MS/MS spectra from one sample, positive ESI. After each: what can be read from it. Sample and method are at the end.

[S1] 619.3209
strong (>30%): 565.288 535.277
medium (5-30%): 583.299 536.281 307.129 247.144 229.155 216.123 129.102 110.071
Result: Neutral losses: 2 H2O to 583.299. Low-mass fragments fit 110.071 C5H8N3+. No formula scored well. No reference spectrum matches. Eluted at 2.6 min.

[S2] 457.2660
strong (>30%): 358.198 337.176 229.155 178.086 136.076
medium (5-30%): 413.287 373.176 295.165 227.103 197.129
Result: Fragments: 358.198 C16H28N3O6+, 337.176 C17H25N2O5+, 229.155 C11H21N2O3+, 227.103 C10H15N2O4+, 178.086 C10H12NO2+, 136.076 C8H10NO+. C21H37N4O7+; most likely C21H36N4O7 as [M+H]+. No structure assigned. Eluted at 2.6 min.

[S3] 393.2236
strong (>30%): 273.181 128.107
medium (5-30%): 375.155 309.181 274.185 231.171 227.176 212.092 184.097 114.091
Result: Neutral losses: C6H10O5 to 231.171. Main product ions: 309.181 C16H25N2O4+, 273.181 C13H25N2O4+, 231.171 C11H23N2O3+, 128.107 C7H14NO+. Ion formula probably C17H33N2O8+. Eluted at 2.6 min.

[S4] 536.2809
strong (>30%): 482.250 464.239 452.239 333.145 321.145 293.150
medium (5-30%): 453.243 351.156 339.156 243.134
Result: Neutral losses: 3 H2O to 482.250. No formula scored well. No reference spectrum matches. Eluted at 2.6 min.

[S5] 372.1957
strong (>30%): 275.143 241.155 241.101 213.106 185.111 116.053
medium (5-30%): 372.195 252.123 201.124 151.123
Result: C17H30N3O4S+; most likely C17H29N3O4S as [M+H]+. No structure assigned. This scan alone may not settle the call. Eluted at 2.6 min.

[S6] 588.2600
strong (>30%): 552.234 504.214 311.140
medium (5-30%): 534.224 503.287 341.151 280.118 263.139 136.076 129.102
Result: Low-mass fragments fit 136.076 C8H10NO+. No formula scored well. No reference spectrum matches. Eluted at 2.6 min.

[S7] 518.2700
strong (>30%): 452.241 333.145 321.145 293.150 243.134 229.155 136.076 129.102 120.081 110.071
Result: Low-mass fragments fit 136.076 C8H10NO+, 110.071 C5H8N3+. No formula scored well. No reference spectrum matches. Eluted at 2.6 min.

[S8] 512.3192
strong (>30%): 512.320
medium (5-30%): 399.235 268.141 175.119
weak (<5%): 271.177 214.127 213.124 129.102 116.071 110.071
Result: Assigned ions: 399.235 C17H31N6O5+, 271.177 C12H23N4O3+, 268.141 C11H18N5O3+, 213.124 C10H17N2O3+, 175.119 C6H15N4O2+, 110.071 C5H8N3+. C23H42N7O6+; most likely C23H41N7O6 as [M+H]+. No structure assigned. Eluted at 2.6 min.

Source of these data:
Source: Methylibium sp. YR605
Acquired on: Q Exactive
Material: culture supernatant
Medium: R2A
Extract: methanol-water (1:1)
Strain: Methylibium sp. YR605
Method: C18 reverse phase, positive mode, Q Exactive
Dataset: Populus trees 153 microbial isolates
Keywords: Populus tree, Plant-microbiome
Accession: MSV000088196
